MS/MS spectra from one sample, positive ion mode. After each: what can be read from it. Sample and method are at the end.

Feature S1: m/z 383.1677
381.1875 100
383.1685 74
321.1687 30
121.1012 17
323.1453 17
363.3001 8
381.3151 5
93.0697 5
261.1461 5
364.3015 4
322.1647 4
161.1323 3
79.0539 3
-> Composition C17H28NaO8+; not identified further. This scan alone may not settle the call. It comes off at 185 s.

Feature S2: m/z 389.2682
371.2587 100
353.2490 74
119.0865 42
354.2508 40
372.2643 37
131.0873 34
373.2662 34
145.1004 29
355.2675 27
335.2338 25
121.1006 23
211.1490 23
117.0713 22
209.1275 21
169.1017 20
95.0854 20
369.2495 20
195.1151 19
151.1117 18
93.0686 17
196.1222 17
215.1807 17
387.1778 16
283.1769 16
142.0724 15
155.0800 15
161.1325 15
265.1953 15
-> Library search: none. No formula scored well. Neutral losses: H2O to 371.2587. By mass alone: 169.1017 C13H13+, 161.1325 C12H17+, 151.1117 C10H15O+, 145.1004 C11H13+, 121.1006 C9H13+, 95.0854 C7H11+. It comes off at 178 s.

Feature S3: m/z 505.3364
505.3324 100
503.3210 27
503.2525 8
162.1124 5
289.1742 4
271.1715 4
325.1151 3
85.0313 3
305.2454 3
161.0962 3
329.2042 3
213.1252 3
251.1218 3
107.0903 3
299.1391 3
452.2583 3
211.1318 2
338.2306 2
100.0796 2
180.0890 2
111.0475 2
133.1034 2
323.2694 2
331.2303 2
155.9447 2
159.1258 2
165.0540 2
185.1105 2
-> Ion formula probably C24H50NaO9+. This ion alone may not settle the call. It comes off at 175 s.

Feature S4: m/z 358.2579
358.2593 100 precursor
95.0854 28 C7H11+
81.0699 17 C6H9+
155.1438 14
85.0282 9 C4H5O2+
356.2399 7
137.1341 7
193.0457 5
299.1880 3
138.1375 3
79.0549 3 C6H7+
193.0809 3
149.0983 3
144.1053 2
149.0216 2
95.0129 2 C5H3O2+
177.1281 2
112.0846 2
107.0847 2 C8H11+
151.1492 2
111.0785 2
119.0839 1
130.0528 1
330.3324 1
107.0503 1
135.0847 1
356.2715 1
156.1425 1
-> Ion formula probably C19H36NO5+. It comes off at 188 s.

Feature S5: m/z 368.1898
368.1894 100 precursor
308.1671 26 C17H26NO2S+
132.0110 17 C4H6NO2S+
322.1838 17 C18H28NO2S+
192.0317 8 C6H10NO4S+
323.1879 6
86.0069 5
95.0848 5 C7H11+
131.0861 4 C10H11+
116.0714 4
353.2473 4
81.0705 3 C6H9+
309.1713 3
146.0264 3 C5H8NO2S+
79.0560 3
105.0699 3 C8H9+
117.0707 2
187.1475 2 C14H19+
262.1604 2 C16H24NS+
91.0550 2
147.1185 2
161.1302 2
143.0836 2
265.1939 2
93.0686 1
304.1669 1
218.0480 1 C8H12NO4S+
88.0383 1 C3H6NO2+
-> C19H30NO4S+; most likely C19H29NO4S as [M+H]+. No structure assigned. It comes off at 189 s.

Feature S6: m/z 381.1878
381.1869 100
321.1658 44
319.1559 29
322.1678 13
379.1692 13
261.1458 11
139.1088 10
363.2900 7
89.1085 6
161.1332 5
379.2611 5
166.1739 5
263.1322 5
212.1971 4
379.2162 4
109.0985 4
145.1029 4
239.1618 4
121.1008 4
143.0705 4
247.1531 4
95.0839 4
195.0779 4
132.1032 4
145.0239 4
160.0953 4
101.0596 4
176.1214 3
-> Ion formula probably C18H30NaO7+. It comes off at 187 s.

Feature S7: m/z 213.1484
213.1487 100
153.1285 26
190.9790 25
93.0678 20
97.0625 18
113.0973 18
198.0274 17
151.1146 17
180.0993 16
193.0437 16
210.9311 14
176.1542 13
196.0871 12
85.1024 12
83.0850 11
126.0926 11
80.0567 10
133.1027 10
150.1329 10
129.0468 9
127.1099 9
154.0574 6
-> Composition C12H21O3+; not identified further. This scan alone may not settle the call. Some main peaks are unassigned, so the spectrum may be mixed. It comes off at 170 s.

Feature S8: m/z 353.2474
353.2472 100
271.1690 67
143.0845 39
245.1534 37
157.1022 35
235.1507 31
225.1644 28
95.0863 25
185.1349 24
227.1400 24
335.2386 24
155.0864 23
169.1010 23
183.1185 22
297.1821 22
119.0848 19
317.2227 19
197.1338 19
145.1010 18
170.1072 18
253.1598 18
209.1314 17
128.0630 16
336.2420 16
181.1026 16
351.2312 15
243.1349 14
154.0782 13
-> Composition C24H33O2+; not identified further. Possibly formed in the source. It comes off at 184 s.

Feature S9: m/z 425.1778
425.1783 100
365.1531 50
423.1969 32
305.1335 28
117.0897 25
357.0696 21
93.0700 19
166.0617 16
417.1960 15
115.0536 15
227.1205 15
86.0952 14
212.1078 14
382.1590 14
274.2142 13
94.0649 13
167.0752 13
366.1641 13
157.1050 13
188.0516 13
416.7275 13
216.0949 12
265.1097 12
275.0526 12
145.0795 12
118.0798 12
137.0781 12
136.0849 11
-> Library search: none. No formula scored well. By mass alone: 115.0536 C9H7+, 94.0649 C6H8N+, 93.0700 C7H9+. It comes off at 168 s.

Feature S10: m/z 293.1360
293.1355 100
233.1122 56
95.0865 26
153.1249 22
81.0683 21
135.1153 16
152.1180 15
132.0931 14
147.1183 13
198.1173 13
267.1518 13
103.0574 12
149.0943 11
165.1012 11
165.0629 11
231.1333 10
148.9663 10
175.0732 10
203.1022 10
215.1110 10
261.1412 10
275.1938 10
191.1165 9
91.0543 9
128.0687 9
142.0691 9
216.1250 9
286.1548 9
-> Ion formula probably C14H22NaO5+. This scan alone may not settle the call. It comes off at 172 s.

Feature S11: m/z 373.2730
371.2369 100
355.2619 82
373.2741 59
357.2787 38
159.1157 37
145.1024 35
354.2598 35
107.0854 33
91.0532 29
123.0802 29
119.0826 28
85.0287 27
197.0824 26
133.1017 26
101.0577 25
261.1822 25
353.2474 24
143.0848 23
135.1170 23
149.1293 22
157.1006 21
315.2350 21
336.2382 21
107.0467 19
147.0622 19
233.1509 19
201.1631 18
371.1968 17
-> Composition C24H37O3+; not identified further. It comes off at 179 s.

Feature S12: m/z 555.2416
555.2416 100 precursor
553.2607 68
173.1303 26
493.2466 19
131.0861 16 C10H11+
495.2232 11 C25H35O10+
89.0598 10 C4H9O2+
95.0831 8
117.0694 8 C9H9+
105.0692 7 C8H9+
91.0538 7 C7H7+
552.2415 7
133.0996 6
231.1737 6 C16H23O+
373.1986 6
171.1173 5 C13H15+
129.0673 4
283.2079 4
421.3539 4
85.0261 4 C2H6NaO2+
109.0611 4
144.0927 4
435.1985 4
127.0726 4 C5H12NaO2+
147.0834 4
104.0750 4
534.3223 4
363.7271 3
-> Ion formula probably C25H40NaO12+. This scan alone may not settle the call. It comes off at 200 s.

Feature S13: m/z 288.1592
288.1587 100 precursor
203.0692 77 C12H11O3+
137.0583 33
115.0531 24 C9H7+
143.0484 19 C10H7O+
160.0527 13
171.0473 9
228.2327 8
204.0741 7
172.0528 7
175.0748 6 C11H11O2+
132.0595 6
131.0488 5 C9H7O+
102.0898 5
161.0629 5
161.0320 4
83.0871 4
109.1031 4
99.0269 4
146.0248 3
188.0458 3
84.0819 3
125.0978 3
174.0582 3
85.0986 3
177.0928 3
123.1187 3
144.1027 3
-> Composition C17H22NO3+; not identified further. This scan alone may not settle the call. It comes off at 188 s.

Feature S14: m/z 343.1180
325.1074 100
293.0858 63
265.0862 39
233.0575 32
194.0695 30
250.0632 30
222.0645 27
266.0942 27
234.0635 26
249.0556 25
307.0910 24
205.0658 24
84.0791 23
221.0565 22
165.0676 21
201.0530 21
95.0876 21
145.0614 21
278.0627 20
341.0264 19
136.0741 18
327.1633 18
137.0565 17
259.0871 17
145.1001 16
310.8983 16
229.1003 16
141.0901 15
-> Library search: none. No formula scored well. Neutral losses: H2O to 325.1074. By mass alone: 145.1001 C11H13+. It comes off at 169 s.

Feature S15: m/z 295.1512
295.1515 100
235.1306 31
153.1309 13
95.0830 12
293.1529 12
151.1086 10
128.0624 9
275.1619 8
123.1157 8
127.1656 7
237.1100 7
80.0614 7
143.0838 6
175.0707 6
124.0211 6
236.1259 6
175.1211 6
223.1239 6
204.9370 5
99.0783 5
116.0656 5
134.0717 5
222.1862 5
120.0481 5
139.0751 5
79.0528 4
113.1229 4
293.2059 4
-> Ion formula probably C14H24NaO5+. It comes off at 177 s.

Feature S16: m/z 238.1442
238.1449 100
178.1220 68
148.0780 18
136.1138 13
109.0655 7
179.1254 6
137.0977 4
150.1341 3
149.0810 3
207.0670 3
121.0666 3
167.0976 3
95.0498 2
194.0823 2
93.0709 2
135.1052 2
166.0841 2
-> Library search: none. Ranked ion formulas (unconfirmed): C13H20NO3+ (score 0.09, explains 28%). Neutral losses: C2H4O2 to 178.1220. It comes off at 190 s.

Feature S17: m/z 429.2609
429.2623 100 precursor
355.2631 30 C24H35O2+
356.2701 11
374.2782 8
239.1794 5 C18H23+
133.1025 3
373.2737 3
159.1167 3 C12H15+
411.2251 3
119.0869 3
427.2203 3
131.0858 2 C10H11+
95.0849 2 C7H11+
171.1188 2
145.0999 2 C11H13+
79.0538 2 C6H7+
199.1487 2 C15H19+
254.1972 2
213.1625 1 C16H21+
157.1028 1
211.1447 1
357.1667 1 C19H26NaO5+
117.0698 1 C9H9+
409.2032 1
337.2530 1
387.2384 1
121.1046 1
227.1420 1
-> Ion formula probably C24H38NaO5+. This scan alone may not settle the call. It comes off at 191 s.

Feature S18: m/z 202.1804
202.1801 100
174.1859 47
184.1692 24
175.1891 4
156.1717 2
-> Composition C11H24NO2+; not identified further. This scan alone may not settle the call. It comes off at 185 s.

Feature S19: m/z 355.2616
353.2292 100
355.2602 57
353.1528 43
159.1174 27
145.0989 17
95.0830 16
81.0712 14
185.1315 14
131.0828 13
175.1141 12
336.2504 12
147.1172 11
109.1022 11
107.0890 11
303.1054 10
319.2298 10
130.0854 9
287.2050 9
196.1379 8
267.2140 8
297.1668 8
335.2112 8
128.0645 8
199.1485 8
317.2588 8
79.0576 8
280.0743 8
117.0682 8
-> Ion formula probably C24H35O2+. This scan alone may not settle the call. Some main peaks are unassigned, so the spectrum may be mixed. It comes off at 178 s.

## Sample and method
Organism or sample type: Homo sapiens
Mass spectrometer: maXis
Preparation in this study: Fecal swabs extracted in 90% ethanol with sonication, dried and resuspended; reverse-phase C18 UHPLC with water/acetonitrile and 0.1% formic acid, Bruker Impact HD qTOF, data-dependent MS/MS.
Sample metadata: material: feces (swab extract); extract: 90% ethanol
Data set: AMG 500 09202016
